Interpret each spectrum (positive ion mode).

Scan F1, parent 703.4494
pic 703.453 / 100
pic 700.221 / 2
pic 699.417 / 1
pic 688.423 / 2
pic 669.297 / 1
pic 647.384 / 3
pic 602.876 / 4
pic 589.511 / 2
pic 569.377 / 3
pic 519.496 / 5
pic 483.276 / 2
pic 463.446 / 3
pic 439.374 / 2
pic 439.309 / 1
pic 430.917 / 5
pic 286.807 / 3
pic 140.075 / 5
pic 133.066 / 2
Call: Best ion formula, uncertain: C42H64NaO7+. A better scan would help confirm this. RT 3.4 min.

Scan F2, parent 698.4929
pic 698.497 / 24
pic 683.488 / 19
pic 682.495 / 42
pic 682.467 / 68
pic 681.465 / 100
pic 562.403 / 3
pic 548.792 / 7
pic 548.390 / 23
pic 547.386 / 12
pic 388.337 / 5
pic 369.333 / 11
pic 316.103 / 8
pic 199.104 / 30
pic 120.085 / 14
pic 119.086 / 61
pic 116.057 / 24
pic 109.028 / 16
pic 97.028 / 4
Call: Best ion formula, uncertain: C42H68NO7+. A better scan would help confirm this. Confidence 0.70. RT 3.4 min.
Assigned peaks: 109.028 C6H5O2+ | 119.086 C9H11+ | 369.333 C23H45O3+ | 388.337 C22H46NO4+ | 548.390 C32H54NO6+ | 681.465 C42H65O7+ (NH3 lost) | 682.467 C41H64NO7+ (CH4 lost) | 698.497 C42H68NO7+ (precursor)

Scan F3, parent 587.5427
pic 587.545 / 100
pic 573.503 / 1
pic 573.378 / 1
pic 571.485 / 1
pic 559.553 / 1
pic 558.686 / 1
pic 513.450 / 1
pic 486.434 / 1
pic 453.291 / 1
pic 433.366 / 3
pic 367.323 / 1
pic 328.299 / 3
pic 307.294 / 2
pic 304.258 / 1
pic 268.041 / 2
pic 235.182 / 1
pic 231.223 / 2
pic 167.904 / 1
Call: Best ion formula, uncertain: C36H72N2NaO2+. This ion alone may not settle the call. RT 3.5 min.

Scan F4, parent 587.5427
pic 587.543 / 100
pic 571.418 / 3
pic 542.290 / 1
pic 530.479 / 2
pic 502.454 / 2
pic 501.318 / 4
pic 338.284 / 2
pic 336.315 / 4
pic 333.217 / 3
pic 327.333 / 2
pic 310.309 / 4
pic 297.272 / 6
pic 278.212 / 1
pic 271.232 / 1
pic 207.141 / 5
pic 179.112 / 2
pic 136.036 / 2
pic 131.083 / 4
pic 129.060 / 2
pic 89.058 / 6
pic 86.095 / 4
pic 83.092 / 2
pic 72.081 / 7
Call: Tentatively N-[2-(hexadecanoylamino)ethyl]octadecanamide, CCCCCCCCCCCCCCCCCC(=O)NCCNC(=O)CCCCCCCCCCCCCCC or a related isomer (C36H72N2O2, [M+Na]+). This ion alone may not settle the call. Confidence 0.60. RT 3.4 min.
Assigned peaks: 72.081 C4H10N+ | 86.095 C5H12N+ | 136.036 C5H7NNaO2+ | 310.309 C20H40NO+ | 327.333 C20H43N2O+ | 502.454 C31H61NNaO2+ (C5H11N lost) | 587.543 C36H72N2NaO2+ (precursor)

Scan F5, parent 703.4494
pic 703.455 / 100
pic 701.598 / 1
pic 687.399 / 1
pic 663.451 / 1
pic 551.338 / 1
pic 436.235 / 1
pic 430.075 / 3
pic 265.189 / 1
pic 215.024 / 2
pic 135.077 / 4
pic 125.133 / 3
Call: Likely formula C42H64O7 ([M+Na]+, ion C42H64NaO7+). A better scan would help confirm this. Confidence 0.77. RT 3.4 min.
Candidates for C42H64O7 [M+Na]+, with the chance of each: 0.35 CCCCCCCCCCCCCCCCCC(=O)OCC(O)C1OC(c2ccc(C)c(C)c2)OC2COC(c3ccc(C)c(C)c3)OC21 | 0.65 other
Assigned peaks: 125.133 C9H17+ | 135.077 C7H12NaO+ | 703.455 C42H64NaO7+ (precursor)

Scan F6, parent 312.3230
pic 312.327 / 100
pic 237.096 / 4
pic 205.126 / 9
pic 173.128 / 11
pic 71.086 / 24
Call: Composition C20H42NO+; not identified further. Likely class: Fatty Acyls. A better scan would help confirm this. Confidence 0.94. RT 3.5 min.
Assigned peaks: 71.086 C5H11+ | 312.327 C20H42NO+ (precursor)

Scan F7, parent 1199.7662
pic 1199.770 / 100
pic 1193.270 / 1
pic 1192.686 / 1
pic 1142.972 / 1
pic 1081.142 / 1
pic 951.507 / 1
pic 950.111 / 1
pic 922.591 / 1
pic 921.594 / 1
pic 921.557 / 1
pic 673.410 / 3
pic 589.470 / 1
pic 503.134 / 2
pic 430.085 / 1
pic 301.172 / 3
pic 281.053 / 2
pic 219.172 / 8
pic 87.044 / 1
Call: [M+Na]+ of C73H108O12, probably Antioxidant 1010, CC(C)(C)c1cc(CCC(=O)OCC(COC(=O)CCc2cc(C(C)(C)C)c(O)c(C(C)(C)C)c2)(COC(=O)CCc2cc(C(C)(C)C)c(O)c(C(C)(C)C)c2)COC(=O)CCc2cc(C(C)(C)C)c(O)c(C(C)(C)C)c2)cc(C(C)(C)C)c1O. Likely class: Carboxylic acids and derivatives. A better scan would help confirm this. Confidence 0.86. RT 3.4 min.
Candidates for C73H108O12 [M+Na]+, with the chance of each: 0.86 Antioxidant 1010, CC(C)(C)c1cc(CCC(=O)OCC(COC(=O)CCc2cc(C(C)(C)C)c(O)c(C(C)(C)C)c2)(COC(=O)CCc2cc(C(C)(C)C)c(O)c(C(C)(C)C)c2)COC(=O)CCc2cc(C(C)(C)C)c(O)c(C(C)(C)C)c2)cc(C(C)(C)C)c1O | 0.14 other
Assigned peaks: 87.044 C4H7O2+ | 1199.770 C73H108NaO12+ (precursor)

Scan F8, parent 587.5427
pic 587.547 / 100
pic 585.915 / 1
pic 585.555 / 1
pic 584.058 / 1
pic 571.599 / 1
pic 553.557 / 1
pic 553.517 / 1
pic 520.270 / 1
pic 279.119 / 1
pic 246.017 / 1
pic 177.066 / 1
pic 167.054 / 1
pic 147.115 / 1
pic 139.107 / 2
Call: Composition C36H72N2NaO2+; not identified further. This ion alone may not settle the call. RT 3.4 min.

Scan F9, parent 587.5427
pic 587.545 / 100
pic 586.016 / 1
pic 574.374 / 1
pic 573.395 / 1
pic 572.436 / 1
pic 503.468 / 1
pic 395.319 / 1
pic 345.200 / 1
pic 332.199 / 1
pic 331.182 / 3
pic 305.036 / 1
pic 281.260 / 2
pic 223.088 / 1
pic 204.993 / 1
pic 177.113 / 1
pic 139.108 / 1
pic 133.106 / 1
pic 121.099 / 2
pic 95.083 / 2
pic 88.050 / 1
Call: Composition C36H72N2NaO2+; not identified further. This ion alone may not settle the call. RT 3.4 min.

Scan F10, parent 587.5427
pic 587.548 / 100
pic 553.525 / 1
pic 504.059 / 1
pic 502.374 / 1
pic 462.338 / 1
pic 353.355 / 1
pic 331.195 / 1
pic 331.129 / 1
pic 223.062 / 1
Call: Composition C36H72N2NaO2+; not identified further. This ion alone may not settle the call. RT 3.4 min.

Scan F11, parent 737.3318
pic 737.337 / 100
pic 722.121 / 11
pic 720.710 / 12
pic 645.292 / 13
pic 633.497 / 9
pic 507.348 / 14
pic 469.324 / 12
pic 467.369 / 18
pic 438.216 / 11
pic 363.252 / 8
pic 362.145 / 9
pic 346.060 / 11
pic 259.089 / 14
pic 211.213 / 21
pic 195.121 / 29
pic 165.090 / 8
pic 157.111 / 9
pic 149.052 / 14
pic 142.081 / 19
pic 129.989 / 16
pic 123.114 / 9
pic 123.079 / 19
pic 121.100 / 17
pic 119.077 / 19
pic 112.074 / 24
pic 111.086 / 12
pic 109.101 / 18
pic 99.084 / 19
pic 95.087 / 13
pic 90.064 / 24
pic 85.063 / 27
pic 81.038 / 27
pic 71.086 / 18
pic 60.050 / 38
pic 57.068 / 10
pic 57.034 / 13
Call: Small ions: 109.101 C8H13+, 95.087 C7H11+, 71.086 C5H11+, 57.068 C4H9+, 57.034 C3H5O+. No formula scored well. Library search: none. RT 3.5 min.

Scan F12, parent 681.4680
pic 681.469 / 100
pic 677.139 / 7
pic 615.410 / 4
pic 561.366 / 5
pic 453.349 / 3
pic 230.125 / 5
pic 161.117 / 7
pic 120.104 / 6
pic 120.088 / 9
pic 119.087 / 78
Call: Best ion formula, uncertain: C35H70O10P+. A better scan would help confirm this. RT 3.4 min.

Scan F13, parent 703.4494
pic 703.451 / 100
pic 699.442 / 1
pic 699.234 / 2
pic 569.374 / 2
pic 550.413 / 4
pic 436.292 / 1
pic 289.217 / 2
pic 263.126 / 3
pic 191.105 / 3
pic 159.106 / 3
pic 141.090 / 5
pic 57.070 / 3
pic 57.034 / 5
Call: Likely formula C42H64O7 ([M+Na]+, ion C42H64NaO7+). A better scan would help confirm this. Confidence 0.75. RT 3.4 min.
Candidates for C42H64O7 [M+Na]+, with the chance of each: 0.35 CCCCCCCCCCCCCCCCCC(=O)OCC(O)C1OC(c2ccc(C)c(C)c2)OC2COC(c3ccc(C)c(C)c3)OC21 | 0.65 other
Assigned peaks: 57.034 C3H5O+ | 57.070 C4H9+ | 141.090 C8H13O2+ | 289.217 C19H29O2+ | 703.451 C42H64NaO7+ (precursor)

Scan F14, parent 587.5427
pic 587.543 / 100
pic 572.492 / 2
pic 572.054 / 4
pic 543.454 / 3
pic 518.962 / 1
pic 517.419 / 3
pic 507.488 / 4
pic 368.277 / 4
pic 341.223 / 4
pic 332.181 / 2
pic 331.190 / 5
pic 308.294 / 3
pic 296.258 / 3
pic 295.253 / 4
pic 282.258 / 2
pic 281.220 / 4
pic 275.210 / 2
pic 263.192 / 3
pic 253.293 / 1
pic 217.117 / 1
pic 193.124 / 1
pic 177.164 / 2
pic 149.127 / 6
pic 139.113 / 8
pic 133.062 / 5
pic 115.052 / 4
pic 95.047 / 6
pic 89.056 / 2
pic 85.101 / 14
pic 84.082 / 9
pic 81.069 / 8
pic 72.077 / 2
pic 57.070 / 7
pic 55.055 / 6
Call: Best ion formula, uncertain: C36H72N2NaO2+. This ion alone may not settle the call. Confidence 0.69. RT 3.5 min.
Assigned peaks: 55.055 C4H7+ | 57.070 C4H9+ | 81.069 C6H9+ | 85.101 C6H13+ | 95.047 C4H8NaO+ | 133.062 C7H10NaO+ | 139.113 C9H15O+ | 149.127 C6H17N2O2+ | 177.164 C13H21+ | 193.124 C12H17O2+ | 296.258 C18H34NO2+ | 587.543 C36H72N2NaO2+ (precursor)

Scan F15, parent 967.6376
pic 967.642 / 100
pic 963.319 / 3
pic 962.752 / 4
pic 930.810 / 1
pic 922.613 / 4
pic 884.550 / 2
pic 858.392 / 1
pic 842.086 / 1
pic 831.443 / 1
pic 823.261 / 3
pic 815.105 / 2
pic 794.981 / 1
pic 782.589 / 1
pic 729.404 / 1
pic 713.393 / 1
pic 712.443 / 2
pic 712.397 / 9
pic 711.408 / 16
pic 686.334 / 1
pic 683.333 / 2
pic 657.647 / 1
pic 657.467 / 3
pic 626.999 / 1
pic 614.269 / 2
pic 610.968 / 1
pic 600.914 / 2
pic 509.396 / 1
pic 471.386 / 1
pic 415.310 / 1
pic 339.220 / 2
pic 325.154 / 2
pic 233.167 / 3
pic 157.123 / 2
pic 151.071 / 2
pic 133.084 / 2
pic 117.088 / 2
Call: Precursor loses CH3NO to 922.613. Small ions: 157.123 C9H17O2+. No formula scored well. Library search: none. RT 3.5 min.

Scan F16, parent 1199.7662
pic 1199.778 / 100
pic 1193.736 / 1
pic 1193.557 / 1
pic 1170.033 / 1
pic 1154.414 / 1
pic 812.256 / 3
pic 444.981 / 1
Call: Best ion formula, uncertain: C73H108NaO12+. A better scan would help confirm this. RT 3.4 min.

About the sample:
Organism: Antarctic bacteria
Instrument: Agilent QTOF
Study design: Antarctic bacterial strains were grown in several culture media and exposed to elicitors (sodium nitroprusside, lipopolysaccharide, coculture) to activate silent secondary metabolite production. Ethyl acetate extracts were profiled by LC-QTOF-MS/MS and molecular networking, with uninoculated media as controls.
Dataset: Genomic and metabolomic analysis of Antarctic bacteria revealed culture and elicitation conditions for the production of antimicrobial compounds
